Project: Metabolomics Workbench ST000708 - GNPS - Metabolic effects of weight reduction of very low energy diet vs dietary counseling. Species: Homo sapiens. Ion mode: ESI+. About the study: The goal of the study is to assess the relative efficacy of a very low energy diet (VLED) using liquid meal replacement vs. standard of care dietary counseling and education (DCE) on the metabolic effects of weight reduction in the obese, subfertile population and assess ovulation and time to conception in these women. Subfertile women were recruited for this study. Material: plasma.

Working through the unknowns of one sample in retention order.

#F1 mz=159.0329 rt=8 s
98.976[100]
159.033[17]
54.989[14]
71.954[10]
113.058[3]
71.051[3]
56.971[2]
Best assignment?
Reads as inorganic or metal-containing ion.

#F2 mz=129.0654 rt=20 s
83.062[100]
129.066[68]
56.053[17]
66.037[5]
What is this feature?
Best ion formula, uncertain: C5H9N2O2+. This spectrum alone may not be enough to confirm it.

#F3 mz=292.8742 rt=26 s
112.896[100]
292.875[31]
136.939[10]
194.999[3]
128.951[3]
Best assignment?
Reads as salt cluster ion (C2H6O6ClPNaK2+).

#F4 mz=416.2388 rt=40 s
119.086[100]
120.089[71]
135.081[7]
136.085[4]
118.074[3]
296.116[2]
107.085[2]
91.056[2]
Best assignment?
Small ions: 135.081 C9H11O+, 119.086 C9H11+. Formula candidates: C19H34N3O7+, score 0.17.

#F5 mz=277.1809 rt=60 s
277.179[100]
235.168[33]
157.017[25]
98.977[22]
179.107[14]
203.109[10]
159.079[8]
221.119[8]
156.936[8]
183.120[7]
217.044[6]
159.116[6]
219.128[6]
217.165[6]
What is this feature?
Mass differences fit C4H8 to 221.119. Small ions: 159.116 C12H15+.

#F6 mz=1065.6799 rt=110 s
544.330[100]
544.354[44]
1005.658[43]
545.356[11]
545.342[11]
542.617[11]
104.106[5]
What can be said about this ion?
Best ion formula, uncertain: C52H104N2NaO14P2+. This ion alone may not settle the call.

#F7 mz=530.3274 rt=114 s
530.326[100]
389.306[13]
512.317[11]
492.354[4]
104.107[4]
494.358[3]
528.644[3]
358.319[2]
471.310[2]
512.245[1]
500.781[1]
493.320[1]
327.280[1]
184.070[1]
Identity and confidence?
Best ion formula, uncertain: C27H49NO7P+. A better scan would help confirm this.

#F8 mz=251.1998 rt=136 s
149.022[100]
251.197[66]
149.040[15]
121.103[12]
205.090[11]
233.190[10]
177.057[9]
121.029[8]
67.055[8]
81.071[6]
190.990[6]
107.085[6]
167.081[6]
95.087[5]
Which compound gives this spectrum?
Small ions: 107.085 C8H11+, 81.071 C6H9+, 67.055 C5H7+.

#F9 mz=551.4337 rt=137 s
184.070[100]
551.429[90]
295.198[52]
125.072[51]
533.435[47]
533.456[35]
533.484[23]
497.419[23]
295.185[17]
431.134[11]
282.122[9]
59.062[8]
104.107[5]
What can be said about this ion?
Small ions: 125.072 C6H9N2O+, 104.107 C5H14NO+.

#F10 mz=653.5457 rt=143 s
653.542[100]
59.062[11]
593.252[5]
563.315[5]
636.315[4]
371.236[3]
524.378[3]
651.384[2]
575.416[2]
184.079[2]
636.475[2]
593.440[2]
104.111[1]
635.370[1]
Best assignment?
Ion formula C38H73N2O6+; adduct and structure open. This ion alone may not settle the call.

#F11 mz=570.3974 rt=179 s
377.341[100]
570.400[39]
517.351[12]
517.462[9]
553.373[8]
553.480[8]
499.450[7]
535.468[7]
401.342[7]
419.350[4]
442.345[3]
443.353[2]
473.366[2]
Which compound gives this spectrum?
Tentatively CCCCCCCCCCCCCCCCCCCc1cc(O)cc(OC2OC(C(=O)O)C(O)C(O)C2O)c1 or a related isomer (C31H52O8, [M+NH4]+).
Peak assignments: 570.400 precursor; 553.373 C31H53O8+; 517.351 C31H49O6+; 401.342 C27H45O2+; 377.341 C25H45O2+
Ranked candidates for C31H52O8 [M+NH4]+: 0.68 CCCCCCCCCCCCCCCCCCCc1cc(O)cc(OC2OC(C(=O)O)C(O)C(O)C2O)c1; 0.32 something else

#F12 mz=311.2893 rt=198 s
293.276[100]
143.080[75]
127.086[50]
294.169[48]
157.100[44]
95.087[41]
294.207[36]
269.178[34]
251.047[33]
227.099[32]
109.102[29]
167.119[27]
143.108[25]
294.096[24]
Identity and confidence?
Small ions: 109.102 C8H13+.

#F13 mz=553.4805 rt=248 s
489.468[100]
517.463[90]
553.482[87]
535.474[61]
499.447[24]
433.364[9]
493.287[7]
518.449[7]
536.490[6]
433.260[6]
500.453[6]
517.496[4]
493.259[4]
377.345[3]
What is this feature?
Formula candidates: C34H65O5+, score 0.27.

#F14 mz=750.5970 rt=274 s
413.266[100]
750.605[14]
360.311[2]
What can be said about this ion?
Formula candidates: C41H85NO8P+, score 0.25.

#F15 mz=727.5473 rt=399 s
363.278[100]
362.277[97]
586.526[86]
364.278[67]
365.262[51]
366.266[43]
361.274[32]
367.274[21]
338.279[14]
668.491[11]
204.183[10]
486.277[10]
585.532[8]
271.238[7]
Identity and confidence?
The ion at 364.278 would be the monomer if this is a proton-bound dimer. Mass differences fit C2H8NO4P to 586.526.
